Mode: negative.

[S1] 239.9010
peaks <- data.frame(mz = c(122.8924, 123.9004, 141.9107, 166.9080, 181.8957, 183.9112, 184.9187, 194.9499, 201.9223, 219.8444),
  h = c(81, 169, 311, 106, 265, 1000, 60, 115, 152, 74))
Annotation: Reads as inorganic or metal-containing ion. (p = 0.80). RT 17.3 min. CE 25.

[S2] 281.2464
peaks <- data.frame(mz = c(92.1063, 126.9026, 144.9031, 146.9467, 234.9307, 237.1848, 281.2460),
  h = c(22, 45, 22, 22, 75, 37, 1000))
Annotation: Tentative composition C18H33O2-. This scan alone may not settle the call. RT 17.3 min. CE 25.

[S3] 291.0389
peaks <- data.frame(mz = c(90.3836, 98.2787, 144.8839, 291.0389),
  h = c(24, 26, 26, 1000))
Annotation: Reads as inorganic or metal-containing ion. This scan alone may not settle the call. (p = 0.78). RT 17.3 min. CE 25.

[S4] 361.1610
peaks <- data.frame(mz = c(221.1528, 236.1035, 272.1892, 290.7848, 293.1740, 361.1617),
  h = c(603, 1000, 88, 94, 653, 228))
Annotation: C18H26NaO6-; most likely C17H26O4 as [M-H+HCOONa]-. No structure assigned. Another ion of the same compound would help confirm this. (p = 0.87). RT 17.4 min. CE 25.

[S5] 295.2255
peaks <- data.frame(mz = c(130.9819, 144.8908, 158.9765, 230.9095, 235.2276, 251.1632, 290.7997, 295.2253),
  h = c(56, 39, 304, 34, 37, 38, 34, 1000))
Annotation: Tentative composition C18H31O3-. Another ion of the same compound would help confirm this. RT 17.4 min. CE 25.

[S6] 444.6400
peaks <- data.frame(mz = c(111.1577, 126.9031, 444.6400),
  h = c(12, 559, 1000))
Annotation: Reads as inorganic or metal-containing ion. This scan alone may not settle the call. (p = 0.78). RT 17.4 min. CE 25.

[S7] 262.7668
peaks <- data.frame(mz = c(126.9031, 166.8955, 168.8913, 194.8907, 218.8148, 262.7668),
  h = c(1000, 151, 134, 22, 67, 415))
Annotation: Reads as inorganic or metal-containing ion. (p = 0.80) The spectrum may be mixed. RT 17.4 min. CE 25.

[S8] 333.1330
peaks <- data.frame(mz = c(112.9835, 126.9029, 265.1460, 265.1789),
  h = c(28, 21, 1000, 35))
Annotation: Tentatively Dodecyl sulfate, CCCCCCCCCCCCOS(=O)(=O)O or a related isomer (C12H26O4S, [M-H+HCOONa]-). Another ion of the same compound would help confirm this. (p = 0.64). RT 17.4 min. CE 25.

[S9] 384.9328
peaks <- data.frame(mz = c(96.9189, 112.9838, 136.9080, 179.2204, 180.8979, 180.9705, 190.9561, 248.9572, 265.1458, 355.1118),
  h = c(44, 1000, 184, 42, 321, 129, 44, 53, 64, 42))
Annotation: Reads as inorganic or metal-containing ion. (p = 0.80). RT 17.4 min. CE 25.

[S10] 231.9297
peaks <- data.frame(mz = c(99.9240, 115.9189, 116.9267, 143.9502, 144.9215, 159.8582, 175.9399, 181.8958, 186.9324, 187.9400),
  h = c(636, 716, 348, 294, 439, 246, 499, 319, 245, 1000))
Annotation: Reads as inorganic or metal-containing ion. (p = 0.80). RT 17.4 min. CE 25.

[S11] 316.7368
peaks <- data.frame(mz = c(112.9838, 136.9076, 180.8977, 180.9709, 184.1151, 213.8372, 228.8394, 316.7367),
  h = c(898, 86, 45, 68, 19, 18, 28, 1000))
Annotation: Reads as inorganic or metal-containing ion. (p = 0.80) The spectrum may be mixed. RT 17.4 min. CE 25.

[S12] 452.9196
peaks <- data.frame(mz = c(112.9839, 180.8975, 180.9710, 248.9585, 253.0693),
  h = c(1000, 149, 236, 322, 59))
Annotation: Reads as inorganic or metal-containing ion. (p = 0.80). RT 17.5 min. CE 25.

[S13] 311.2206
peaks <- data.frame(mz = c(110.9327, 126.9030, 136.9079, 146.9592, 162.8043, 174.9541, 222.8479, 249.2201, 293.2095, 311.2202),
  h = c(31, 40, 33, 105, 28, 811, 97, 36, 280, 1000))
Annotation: Tentative composition C18H31O4-. RT 17.5 min. CE 25.

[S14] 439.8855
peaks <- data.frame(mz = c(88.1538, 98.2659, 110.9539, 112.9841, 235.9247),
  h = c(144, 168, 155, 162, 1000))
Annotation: Reads as inorganic or metal-containing ion. This scan alone may not settle the call. (p = 0.78). RT 17.5 min. CE 25.

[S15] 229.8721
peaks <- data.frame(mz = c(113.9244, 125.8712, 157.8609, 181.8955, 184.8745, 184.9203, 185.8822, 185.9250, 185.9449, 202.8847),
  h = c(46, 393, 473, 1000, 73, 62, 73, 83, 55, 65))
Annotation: Reads as inorganic or metal-containing ion. (p = 0.80) The spectrum may be mixed. RT 17.5 min. CE 25.

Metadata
Organism or sample type: Mus musculus
Acquired on: Thermo Q Exactive Plus Orbitrap
Study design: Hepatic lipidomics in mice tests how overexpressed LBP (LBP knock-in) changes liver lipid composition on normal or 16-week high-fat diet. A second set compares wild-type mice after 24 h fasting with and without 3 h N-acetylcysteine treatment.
This injection: time: 16 weeks; material: liver; method: negative mode, reversed phase C18; genotype: LBP overexpression knock-in (LBP KI/KI); treatment: high-fat diet
Title: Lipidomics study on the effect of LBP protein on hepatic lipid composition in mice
